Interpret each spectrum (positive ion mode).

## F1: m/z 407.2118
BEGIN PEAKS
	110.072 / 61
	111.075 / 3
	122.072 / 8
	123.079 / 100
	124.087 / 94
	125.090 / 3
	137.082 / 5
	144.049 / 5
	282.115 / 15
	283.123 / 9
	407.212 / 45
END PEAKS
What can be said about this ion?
Formula candidates: C20H31N4O3S+ 0.12. By mass alone: 124.087 C6H10N3+, 110.072 C5H8N3+. Commonly read as 110.072 (histidine immonium), though other structures fit. Retention 5.0 min.

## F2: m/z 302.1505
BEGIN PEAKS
	130.066 / 80 C9H8N+ (C7H12N2O3 lost)
	132.045 / 23 C8H6NO+ (C8H14N2O2 lost)
	141.103 / 11 C7H13N2O+ (C9H7NO2 lost)
	146.061 / 35 C9H8NO+ (C7H12N2O2 lost)
	157.077 / 32 C10H9N2+ (C6H11NO3 lost)
	157.097 / 36 C7H13N2O2+ (C9H7NO lost)
	158.061 / 23 C10H8NO+ (C6H12N2O2 lost)
	169.098 / 20 C8H13N2O2+ (C8H7NO lost)
	175.087 / 33 C10H11N2O+ (C6H9NO2 lost)
	229.134 / 16 C14H17N2O+ (C2H3NO2 lost)
	256.146 / 18 C15H18N3O+ (CH2O2 lost)
	284.140 / 100 C16H18N3O2+ (H2O lost)
	285.144 / 11
	302.151 / 30 precursor
END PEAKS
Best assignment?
[M+H]+ of C16H19N3O3; a weak lead is CC(C)C1NC(=O)C2CC3(O)c4ccccc4NC3N2C1=O or something close to it. Confidence 0.58. Retention 5.0 min.
Candidates for C16H19N3O3 [M+H]+, with the chance of each: CC(C)C1NC(=O)C2CC3(O)c4ccccc4NC3N2C1=O (0.58); other (0.42)

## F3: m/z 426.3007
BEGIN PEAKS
	98.097 / 12 C6H12N+
	99.101 / 3
	126.131 / 3
	130.066 / 3 C9H8N+
	150.127 / 3
	206.192 / 6
	426.301 / 100 precursor
END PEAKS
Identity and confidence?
Best ion formula, uncertain: C27H40NO3+. Confidence 0.84. Retention 5.0 min.

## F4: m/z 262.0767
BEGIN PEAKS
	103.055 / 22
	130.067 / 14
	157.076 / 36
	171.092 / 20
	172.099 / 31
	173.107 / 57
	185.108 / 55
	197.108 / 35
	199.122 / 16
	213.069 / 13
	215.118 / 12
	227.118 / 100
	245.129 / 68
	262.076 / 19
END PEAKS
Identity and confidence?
By mass alone: 171.092 C11H11N2+, 157.076 C10H9N2+. Retention 5.1 min.

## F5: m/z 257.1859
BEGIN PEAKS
	98.092 / 6
	120.941 / 6
	134.956 / 15
	138.128 / 6 C9H16N+ (C4H9NO3 lost)
	144.085 / 5
	144.139 / 18 C8H18NO+ (C5H7NO2 lost)
	152.966 / 23
	156.138 / 100 C9H18NO+ (C4H7NO2 lost)
	168.965 / 6
	178.949 / 7
	186.148 / 5
	196.960 / 13
	198.149 / 28 C11H20NO2+ (C2H5NO lost)
	242.073 / 6
END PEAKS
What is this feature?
Best ion formula, uncertain: C13H25N2O3+. Confidence 0.65. Retention 5.1 min.

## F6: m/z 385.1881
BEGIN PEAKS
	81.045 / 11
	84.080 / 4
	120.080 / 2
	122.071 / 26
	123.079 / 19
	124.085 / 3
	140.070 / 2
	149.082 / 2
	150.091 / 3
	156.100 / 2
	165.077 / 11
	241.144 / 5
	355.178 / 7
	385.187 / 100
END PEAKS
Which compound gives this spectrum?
Mass differences fit CH2O to 355.178. By mass alone: 122.071 C6H8N3+, 84.080 C5H10N+, 81.045 C4H5N2+. Commonly read as 84.080 (lysine or pipecolate immonium), though other structures fit. Retention 5.1 min.

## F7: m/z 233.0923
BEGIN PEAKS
	92.050 / 7 C6H6N+ (C6H7NO3 lost)
	120.045 / 4
	132.045 / 4 C8H6NO+ (C4H7NO2 lost)
	155.061 / 3
	173.071 / 38 C10H9N2O+ (C2H4O2 lost)
	201.066 / 100 C11H9N2O2+ (CH4O lost)
	202.070 / 10
	233.093 / 11 precursor
END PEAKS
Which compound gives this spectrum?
Tentatively methyl 3-(4-oxo-3H-quinazolin-2-yl)propanoate, COC(=O)CCc1nc2ccccc2c(=O)[nH]1 (C12H12N2O3, [M+H]+). Confidence 0.61. Retention 5.1 min.
Candidates for C12H12N2O3 [M+H]+, with the chance of each: methyl 3-(4-oxo-3H-quinazolin-2-yl)propanoate, COC(=O)CCc1nc2ccccc2c(=O)[nH]1 (0.61); other (0.39)

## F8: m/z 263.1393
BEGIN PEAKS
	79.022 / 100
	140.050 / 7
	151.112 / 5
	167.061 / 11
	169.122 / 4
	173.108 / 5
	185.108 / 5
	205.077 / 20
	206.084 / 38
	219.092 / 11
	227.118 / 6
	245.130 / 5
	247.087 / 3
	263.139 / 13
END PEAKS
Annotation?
Ion formula C14H19N2O3+; adduct and structure open. A better scan would help confirm this. Some main peaks are unassigned, so the spectrum may be mixed. Retention 5.1 min.

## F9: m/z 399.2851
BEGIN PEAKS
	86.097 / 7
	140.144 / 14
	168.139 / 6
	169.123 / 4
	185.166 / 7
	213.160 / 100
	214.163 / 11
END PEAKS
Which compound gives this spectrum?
Formula candidates: C21H39N2O5+ 0.56. The first would be C21H38N2O5 as [M+H]+. Assuming C21H39N2O5+: fragment formulas: 213.160 C11H21N2O2+, 185.166 C10H21N2O+, 168.139 C10H18NO+, 140.144 C9H18N+, 86.097 C5H12N+. Retention 5.1 min.

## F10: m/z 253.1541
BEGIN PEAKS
	93.059 / 15
	94.065 / 14 C6H8N+ (C7H13NO3 lost)
	106.065 / 13 C7H8N+ (C6H13NO3 lost)
	118.066 / 12 C8H8N+ (C5H13NO3 lost)
	133.077 / 17 C8H9N2+ (C5H12O3 lost)
	147.093 / 13 C9H11N2+ (C4H10O3 lost)
	161.072 / 13
	162.079 / 100 C9H10N2O+•
	163.085 / 26
	175.087 / 15 C10H11N2O+ (C3H10O2 lost)
	177.139 / 12 C11H17N2+ (C2H4O3 lost)
	179.083 / 24 C9H11N2O2+ (C4H10O lost)
	217.134 / 51 C13H17N2O+ (2 H2O lost)
	235.145 / 59 C13H19N2O2+ (H2O lost)
END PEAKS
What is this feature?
Likely formula C13H20N2O3 ([M+H]+, ion C13H21N2O3+). Confidence 0.90. Retention 5.2 min.

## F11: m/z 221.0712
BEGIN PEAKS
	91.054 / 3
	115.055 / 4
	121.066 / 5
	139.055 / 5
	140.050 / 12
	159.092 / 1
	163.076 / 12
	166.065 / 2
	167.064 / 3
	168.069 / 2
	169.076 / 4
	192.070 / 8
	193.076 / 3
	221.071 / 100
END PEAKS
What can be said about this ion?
[M+H]+ of C14H8N2O; a weak lead is Canthin-6-one, O=c1ccc2nccc3c4ccccc4n1c23 or something close to it. Retention 5.3 min.

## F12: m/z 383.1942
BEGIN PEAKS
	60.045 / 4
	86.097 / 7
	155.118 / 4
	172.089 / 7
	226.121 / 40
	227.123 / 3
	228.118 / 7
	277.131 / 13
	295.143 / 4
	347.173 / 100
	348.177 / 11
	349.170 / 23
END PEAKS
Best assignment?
Mass differences fit 2 H2O to 347.173. By mass alone: 86.097 C5H12N+. Retention 5.3 min.

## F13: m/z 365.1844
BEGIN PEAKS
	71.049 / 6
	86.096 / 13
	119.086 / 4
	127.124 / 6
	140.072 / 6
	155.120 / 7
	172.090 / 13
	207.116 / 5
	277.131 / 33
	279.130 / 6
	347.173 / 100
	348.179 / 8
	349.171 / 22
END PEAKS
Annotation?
By mass alone: 140.072 C7H10NO2+, 86.096 C5H12N+. Retention 5.3 min.

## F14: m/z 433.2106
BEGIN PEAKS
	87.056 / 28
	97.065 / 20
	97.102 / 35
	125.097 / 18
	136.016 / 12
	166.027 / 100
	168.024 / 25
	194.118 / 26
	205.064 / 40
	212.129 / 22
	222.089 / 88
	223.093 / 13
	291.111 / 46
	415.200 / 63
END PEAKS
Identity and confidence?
Formula candidates: C19H34N2O7P+ 0.13. Mass differences fit H2O to 415.200. By mass alone: 125.097 C8H13O+, 97.102 C7H13+, 97.065 C6H9O+, 87.056 C3H7N2O+. Retention 5.3 min.

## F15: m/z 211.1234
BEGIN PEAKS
	115.056 / 2
	154.065 / 21 C11H8N+ (C3H7N lost)
	155.071 / 6
	181.077 / 22 C12H9N2+ (C2H6 lost)
	182.084 / 34 C12H10N2+•
	183.088 / 3
	211.123 / 100 precursor
END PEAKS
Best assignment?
Tentatively 1-propyl-9H-pyrido[3,4-b]indole, CCCc1nccc2c1[nH]c1ccccc12 (C14H14N2, [M+H]+). Confidence 0.67. Retention 5.4 min.
Candidates for C14H14N2 [M+H]+, with the chance of each: 1-propyl-9H-pyrido[3,4-b]indole, CCCc1nccc2c1[nH]c1ccccc12 (0.67); other (0.33)

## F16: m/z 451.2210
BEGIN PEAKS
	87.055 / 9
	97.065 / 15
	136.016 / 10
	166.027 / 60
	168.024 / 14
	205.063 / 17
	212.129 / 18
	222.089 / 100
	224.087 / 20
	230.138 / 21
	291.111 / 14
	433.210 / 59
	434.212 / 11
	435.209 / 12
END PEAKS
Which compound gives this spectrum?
By mass alone: 87.055 C3H7N2O+. Retention 5.4 min.

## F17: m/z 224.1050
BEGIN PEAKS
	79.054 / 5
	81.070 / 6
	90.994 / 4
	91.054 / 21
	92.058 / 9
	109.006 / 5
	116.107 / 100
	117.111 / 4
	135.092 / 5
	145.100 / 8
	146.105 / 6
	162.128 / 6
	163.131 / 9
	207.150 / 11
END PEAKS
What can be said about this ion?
Formula candidates: C8H19NO4P+ 0.19. By mass alone: 135.092 C8H11N2+, 91.054 C7H7+, 81.070 C6H9+. Commonly read as 91.054 (benzyl or tropylium), though other structures fit. Retention 5.4 min.

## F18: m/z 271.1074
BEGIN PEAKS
	105.045 / 4
	120.044 / 4 C7H6NO+ (C8H9NO2 lost)
	130.039 / 6
	154.066 / 7 C11H8N+ (C4H7NO3 lost)
	183.068 / 5
	253.096 / 11
	254.081 / 100 C15H12NO3+ (NH3 lost)
	255.085 / 11
END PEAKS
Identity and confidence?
Likely formula C15H14N2O3 ([M+H]+, ion C15H15N2O3+). Confidence 0.89. Retention 5.5 min.
Candidates for C15H14N2O3 [M+H]+, with the chance of each: COc1cc(C2NC(=O)c3ccccc3N2)ccc1O (0.13); COc1cccc(C2NC(=O)c3ccccc3N2)c1O (0.05); other (0.82)

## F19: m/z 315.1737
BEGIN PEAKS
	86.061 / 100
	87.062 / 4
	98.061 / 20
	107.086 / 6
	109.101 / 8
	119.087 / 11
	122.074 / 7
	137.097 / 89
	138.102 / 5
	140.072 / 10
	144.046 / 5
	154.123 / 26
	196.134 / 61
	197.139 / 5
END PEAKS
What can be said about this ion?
Formula candidates: C15H27N2O3S+ 0.45. By mass alone: 137.097 C9H13O+, 119.087 C9H11+, 109.101 C8H13+, 107.086 C8H11+, 98.061 C5H8NO+, 86.061 C4H8NO+. Retention 5.5 min.

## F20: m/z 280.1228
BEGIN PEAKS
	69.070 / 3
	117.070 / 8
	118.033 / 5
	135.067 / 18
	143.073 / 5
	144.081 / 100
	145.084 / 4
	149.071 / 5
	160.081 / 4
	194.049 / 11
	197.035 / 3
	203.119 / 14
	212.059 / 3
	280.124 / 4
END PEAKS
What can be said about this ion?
By mass alone: 144.081 C10H10N+, 117.070 C9H9+. Retention 5.5 min.

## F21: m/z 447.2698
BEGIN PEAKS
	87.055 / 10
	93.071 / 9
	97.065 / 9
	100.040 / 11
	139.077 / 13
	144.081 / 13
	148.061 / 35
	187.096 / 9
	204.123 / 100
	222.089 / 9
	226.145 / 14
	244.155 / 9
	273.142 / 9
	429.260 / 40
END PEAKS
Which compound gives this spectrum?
Mass differences fit H2O to 429.260. By mass alone: 144.081 C10H10N+, 100.040 C4H6NO2+, 93.071 C7H9+, 87.055 C3H7N2O+. Retention 5.5 min.

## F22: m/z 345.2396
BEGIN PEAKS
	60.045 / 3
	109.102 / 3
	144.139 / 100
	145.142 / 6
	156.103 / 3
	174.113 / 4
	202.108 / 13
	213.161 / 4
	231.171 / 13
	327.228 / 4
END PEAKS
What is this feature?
Formula candidates: C17H33N2O5+ 0.83. The first would be C17H32N2O5 as [M+H]+. Assuming C17H33N2O5+: fragment formulas: 327.228 C17H31N2O4+, 231.171 C11H23N2O3+, 202.108 C9H16NO4+, 174.113 C8H16NO3+, 144.139 C8H18NO+. Retention 5.5 min.

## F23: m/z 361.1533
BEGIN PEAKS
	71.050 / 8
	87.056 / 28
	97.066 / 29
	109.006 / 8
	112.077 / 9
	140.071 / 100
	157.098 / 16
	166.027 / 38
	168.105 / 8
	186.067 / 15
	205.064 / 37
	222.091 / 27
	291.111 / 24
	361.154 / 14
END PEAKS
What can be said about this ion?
Formula candidates: C15H26N2O6P+ 0.24. By mass alone: 157.098 C7H13N2O2+, 112.077 C6H10NO+, 97.066 C6H9O+, 87.056 C3H7N2O+, 71.050 C4H7O+. Retention 5.5 min.

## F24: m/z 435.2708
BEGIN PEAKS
	84.045 / 1 C4H6NO+
	86.061 / 2 C4H8NO+
	94.066 / 2 C6H8N+
	109.102 / 3 C8H13+
	114.056 / 3 C5H8NO2+
	120.081 / 4 C8H10N+
	132.066 / 18 C5H10NO3+
	138.094 / 2
	150.092 / 5 C9H12NO+
	168.103 / 4 C9H14NO2+
	186.113 / 18 C9H16NO3+
	204.123 / 8 C9H18NO4+
	417.261 / 5 C20H37N2O7+ (H2O lost)
	435.271 / 100 precursor
END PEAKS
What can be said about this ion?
Best ion formula, uncertain: C20H39N2O8+. Confidence 0.59. Retention 5.6 min.

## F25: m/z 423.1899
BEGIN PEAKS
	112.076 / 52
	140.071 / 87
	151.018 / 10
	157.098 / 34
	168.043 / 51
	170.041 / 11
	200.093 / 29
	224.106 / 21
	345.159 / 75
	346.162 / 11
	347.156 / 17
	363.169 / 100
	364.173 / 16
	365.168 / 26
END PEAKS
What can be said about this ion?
Mass differences fit C2H4O2 to 363.169. By mass alone: 157.098 C7H13N2O2+, 140.071 C7H10NO2+, 112.076 C6H10NO+. Retention 5.6 min.

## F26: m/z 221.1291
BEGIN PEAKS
	83.050 / 4 C5H7O+ (C7H10N2O lost)
	103.054 / 5 C8H7+ (C4H10N2O2 lost)
	105.045 / 12 C6H5N2+ (C6H12O2 lost)
	130.067 / 6
	158.061 / 100 C10H8NO+ (C2H9NO lost)
	159.065 / 7
	160.076 / 15 C10H10NO+ (C2H7NO lost)
	175.089 / 3
	176.071 / 6 C10H10NO2+ (C2H7N lost)
END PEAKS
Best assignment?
Best ion formula, uncertain: C12H17N2O2+. Confidence 0.86. Retention 5.7 min.

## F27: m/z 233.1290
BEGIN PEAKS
	45.034 / 14 C2H5O+ (C11H12N2O lost)
	73.065 / 22 C4H9O+ (C9H8N2O lost)
	91.056 / 7
	92.050 / 11 C6H6N+ (C7H11NO2 lost)
	116.052 / 6
	120.044 / 7 C7H6NO+ (C6H11NO lost)
	144.047 / 8
	151.019 / 5
	153.812 / 5
	161.073 / 65
	162.077 / 8
	187.087 / 100 C11H11N2O+ (C2H6O lost)
	188.092 / 14
	233.129 / 31 precursor
END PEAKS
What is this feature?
Best ion formula, uncertain: C13H17N2O2+. Another ion of the same compound would help confirm this. Confidence 0.51. Retention 5.7 min.

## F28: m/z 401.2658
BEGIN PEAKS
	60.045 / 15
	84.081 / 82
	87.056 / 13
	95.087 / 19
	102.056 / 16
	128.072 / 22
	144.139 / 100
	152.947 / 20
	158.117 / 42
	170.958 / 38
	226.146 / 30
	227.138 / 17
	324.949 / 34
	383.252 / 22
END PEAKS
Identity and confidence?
Formula candidates: C20H37N2O6+ 0.84. The first would be C20H36N2O6 as [M+H]+. Assuming C20H37N2O6+: fragments: 226.146 C12H20NO3+, 158.117 C8H16NO2+, 144.139 C8H18NO+, 102.056 C4H8NO2+, 95.087 C7H11+, 87.056 C3H7N2O+, 84.081 C5H10N+, 60.045 C2H6NO+. Retention 5.7 min.

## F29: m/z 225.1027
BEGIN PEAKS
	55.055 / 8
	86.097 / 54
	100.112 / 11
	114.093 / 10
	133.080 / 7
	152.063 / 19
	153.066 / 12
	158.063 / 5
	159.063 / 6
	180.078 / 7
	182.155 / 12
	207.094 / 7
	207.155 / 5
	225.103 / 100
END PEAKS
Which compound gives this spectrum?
Best ion formula, uncertain: C14H13N2O+. A better scan would help confirm this. Retention 5.7 min.

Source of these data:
Species: Streptomyces sp. BRA-346
Instrument: ESI-qQTOF Impact II
Treatment: ampicillin
Dose: 100 ug/ml
Medium: A1 medium
Data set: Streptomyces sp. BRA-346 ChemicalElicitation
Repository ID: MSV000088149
